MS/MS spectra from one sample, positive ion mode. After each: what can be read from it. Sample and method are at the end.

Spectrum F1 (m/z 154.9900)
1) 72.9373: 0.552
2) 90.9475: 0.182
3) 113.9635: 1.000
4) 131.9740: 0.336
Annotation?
Likely inorganic or metal-containing ion. Eluted at 6 s.

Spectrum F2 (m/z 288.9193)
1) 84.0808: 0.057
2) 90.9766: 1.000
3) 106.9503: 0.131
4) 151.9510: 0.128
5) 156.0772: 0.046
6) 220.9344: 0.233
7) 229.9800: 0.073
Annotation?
Likely inorganic or metal-containing ion. Eluted at 15 s.

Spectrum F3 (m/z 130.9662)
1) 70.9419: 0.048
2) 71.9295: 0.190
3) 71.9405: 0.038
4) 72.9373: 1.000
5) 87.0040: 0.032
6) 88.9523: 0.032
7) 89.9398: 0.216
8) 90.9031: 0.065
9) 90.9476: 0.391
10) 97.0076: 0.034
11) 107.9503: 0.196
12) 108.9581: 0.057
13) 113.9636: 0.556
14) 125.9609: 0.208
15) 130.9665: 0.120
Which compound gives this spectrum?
Likely inorganic or metal-containing ion. Eluted at 3 s.

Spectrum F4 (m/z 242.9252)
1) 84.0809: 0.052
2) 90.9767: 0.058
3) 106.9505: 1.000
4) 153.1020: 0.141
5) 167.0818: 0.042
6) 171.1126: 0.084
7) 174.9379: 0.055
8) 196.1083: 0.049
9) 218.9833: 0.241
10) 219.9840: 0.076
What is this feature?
Likely inorganic or metal-containing ion. Eluted at 15 s.

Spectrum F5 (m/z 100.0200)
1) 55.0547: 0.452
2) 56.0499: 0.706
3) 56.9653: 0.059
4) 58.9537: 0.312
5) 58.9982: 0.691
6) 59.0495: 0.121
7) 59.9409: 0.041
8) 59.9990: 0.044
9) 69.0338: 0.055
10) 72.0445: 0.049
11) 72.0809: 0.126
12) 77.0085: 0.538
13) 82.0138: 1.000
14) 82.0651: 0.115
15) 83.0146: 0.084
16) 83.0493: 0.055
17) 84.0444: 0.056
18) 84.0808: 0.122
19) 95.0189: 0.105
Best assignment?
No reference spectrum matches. Formula: undetermined. Eluted at 15 s.

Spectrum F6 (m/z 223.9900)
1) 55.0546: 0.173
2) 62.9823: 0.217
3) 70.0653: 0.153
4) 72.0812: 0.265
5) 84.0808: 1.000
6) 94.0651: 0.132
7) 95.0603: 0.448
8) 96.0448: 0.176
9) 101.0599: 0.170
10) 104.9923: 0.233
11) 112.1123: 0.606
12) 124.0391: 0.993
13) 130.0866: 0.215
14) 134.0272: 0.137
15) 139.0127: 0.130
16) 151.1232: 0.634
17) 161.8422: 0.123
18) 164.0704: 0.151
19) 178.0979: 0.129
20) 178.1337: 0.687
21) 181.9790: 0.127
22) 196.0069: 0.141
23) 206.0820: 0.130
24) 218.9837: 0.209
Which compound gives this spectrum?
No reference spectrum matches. Formula: undetermined. Mass differences fit C2H2O to 181.9790. Eluted at 15 s.

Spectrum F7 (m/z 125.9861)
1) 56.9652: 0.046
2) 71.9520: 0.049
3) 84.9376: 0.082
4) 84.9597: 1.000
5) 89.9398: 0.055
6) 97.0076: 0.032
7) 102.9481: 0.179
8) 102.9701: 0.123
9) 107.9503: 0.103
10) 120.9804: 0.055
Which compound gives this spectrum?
Likely inorganic or metal-containing ion. Eluted at 4 s.

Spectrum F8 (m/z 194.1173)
1) 58.0655: 0.206 C3H8N+
2) 135.0438: 0.669 C8H7O2+ loss of C3H9N
3) 153.0265: 0.021
4) 194.1173: 1.000 C11H16NO2+ precursor
What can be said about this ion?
Tentatively (4-carboxyphenyl)methyl-trimethylazanium, C[N+](C)(C)Cc1ccc(C(=O)O)cc1 (C11H16NO2, [M]+). Eluted at 4 s.
Ranked candidates for C11H16NO2 [M]+: (4-carboxyphenyl)methyl-trimethylazanium, C[N+](C)(C)Cc1ccc(C(=O)O)cc1 58%; (3-carboxyphenyl)methyl-trimethylazanium, C[N+](C)(C)Cc1cccc(C(=O)O)c1 6%; not listed 36%

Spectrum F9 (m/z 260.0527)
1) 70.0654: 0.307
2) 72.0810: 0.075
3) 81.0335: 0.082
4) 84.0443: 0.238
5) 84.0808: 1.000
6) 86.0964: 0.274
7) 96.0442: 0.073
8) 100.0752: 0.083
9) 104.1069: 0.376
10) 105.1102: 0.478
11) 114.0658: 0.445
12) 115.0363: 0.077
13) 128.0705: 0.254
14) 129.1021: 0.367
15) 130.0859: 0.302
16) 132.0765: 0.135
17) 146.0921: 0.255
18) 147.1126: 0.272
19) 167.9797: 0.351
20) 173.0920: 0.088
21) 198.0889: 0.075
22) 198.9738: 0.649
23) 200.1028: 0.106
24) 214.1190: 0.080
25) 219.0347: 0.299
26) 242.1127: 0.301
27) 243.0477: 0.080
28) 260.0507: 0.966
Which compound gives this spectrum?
Ion formula probably C11H11NNaO5+. This ion alone may not settle the call. Eluted at 17 s.

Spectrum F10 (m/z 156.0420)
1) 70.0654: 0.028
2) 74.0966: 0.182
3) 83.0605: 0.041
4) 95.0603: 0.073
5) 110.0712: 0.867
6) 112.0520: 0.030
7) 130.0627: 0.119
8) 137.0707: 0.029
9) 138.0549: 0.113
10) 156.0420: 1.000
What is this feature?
Likely inorganic or metal-containing ion. This scan alone may not settle the call. Eluted at 16 s.

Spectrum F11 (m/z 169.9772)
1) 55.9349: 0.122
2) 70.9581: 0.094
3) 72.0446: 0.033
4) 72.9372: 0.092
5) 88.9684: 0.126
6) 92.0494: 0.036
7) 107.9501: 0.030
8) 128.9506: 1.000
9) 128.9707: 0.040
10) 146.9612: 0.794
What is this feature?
Likely inorganic or metal-containing ion. Eluted at 11 s.

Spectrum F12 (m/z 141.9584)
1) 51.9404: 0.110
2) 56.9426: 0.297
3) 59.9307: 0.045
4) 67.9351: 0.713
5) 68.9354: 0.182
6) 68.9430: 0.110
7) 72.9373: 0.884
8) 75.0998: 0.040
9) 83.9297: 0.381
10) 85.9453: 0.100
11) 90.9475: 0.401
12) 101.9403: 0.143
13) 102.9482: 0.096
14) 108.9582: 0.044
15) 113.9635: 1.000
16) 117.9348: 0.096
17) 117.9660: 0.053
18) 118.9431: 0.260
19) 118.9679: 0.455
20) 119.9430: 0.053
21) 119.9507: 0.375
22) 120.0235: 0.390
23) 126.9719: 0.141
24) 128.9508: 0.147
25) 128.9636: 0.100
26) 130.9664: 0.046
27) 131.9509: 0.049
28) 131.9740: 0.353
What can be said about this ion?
Likely inorganic or metal-containing ion. Eluted at 3 s.

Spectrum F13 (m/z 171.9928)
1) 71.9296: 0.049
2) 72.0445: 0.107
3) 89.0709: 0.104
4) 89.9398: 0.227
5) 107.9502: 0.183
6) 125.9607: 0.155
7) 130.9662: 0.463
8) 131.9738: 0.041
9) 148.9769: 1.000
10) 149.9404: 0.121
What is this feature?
Likely inorganic or metal-containing ion. Eluted at 5 s.

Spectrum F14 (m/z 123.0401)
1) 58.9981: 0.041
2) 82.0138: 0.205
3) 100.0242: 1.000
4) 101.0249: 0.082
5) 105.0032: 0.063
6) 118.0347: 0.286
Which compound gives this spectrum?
Probably not a sample metabolite as such: magnesium adduct ion, MgC4H7N2O+. Eluted at 14 s.

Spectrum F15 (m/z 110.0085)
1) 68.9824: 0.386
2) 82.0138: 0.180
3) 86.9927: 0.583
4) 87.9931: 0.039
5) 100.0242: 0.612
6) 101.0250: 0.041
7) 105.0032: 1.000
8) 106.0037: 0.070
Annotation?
Probably not a sample metabolite as such: magnesium adduct ion, MgC3H4NO2+. Eluted at 13 s.

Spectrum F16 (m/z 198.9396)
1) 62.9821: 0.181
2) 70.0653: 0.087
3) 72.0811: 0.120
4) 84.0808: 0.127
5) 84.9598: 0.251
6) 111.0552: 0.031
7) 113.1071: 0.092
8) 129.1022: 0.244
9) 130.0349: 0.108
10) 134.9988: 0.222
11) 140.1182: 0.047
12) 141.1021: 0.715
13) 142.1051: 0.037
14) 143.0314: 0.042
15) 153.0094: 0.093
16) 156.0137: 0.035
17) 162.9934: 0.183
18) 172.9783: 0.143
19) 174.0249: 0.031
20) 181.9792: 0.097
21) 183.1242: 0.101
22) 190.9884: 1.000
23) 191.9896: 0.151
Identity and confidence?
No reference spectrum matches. Formula: undetermined. Eluted at 14 s.

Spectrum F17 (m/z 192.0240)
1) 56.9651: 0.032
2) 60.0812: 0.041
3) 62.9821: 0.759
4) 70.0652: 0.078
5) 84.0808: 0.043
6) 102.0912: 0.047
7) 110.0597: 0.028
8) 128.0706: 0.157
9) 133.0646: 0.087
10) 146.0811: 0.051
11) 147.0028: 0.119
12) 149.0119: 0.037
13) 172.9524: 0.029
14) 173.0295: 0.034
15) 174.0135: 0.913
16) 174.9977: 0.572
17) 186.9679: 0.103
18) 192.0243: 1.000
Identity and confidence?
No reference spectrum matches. Formula: undetermined. Mass differences fit NH3 to 174.9977, H2O to 174.0135, CH3NO to 147.0028, C5H7NO3 to 62.9821. Eluted at 18 s.

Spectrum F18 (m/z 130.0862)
1) 70.0653: 0.041 C4H8N+ loss of C2H4O2
2) 84.0444: 0.593 C4H6NO+ loss of C2H6O
3) 84.0808: 1.000 C5H10N+ loss of CH2O2
4) 85.0840: 0.031
5) 112.1119: 0.070
6) 130.0861: 0.345 C6H12NO2+ precursor
Best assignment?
Tentatively Pipecolic acid, O=C(O)C1CCCCN1 (C6H11NO2, [M+H]+). Likely class: Carboxylic acids and derivatives. Eluted at 14 s.
Ranked candidates for C6H11NO2 [M+H]+: Pipecolic acid, O=C(O)C1CCCCN1 70%; not listed 30%

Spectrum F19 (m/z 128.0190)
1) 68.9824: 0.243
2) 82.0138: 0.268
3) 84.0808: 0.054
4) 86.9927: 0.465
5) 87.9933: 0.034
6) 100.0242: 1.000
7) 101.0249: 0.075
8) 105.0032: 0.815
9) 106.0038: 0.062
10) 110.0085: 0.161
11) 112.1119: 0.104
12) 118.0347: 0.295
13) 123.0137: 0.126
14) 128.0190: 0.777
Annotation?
Probably not a sample metabolite as such: magnesium adduct ion, MgC3H6NO3+. Eluted at 13 s.

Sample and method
Organism or sample type: Rattus
Mass spectrometer: Q Exactive
Study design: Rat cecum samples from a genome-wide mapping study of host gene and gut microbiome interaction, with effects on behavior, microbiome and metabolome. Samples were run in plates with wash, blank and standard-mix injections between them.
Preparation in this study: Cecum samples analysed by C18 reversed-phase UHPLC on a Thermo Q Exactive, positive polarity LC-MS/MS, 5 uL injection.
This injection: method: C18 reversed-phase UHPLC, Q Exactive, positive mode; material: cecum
Dataset: SEED - Rat Cecum
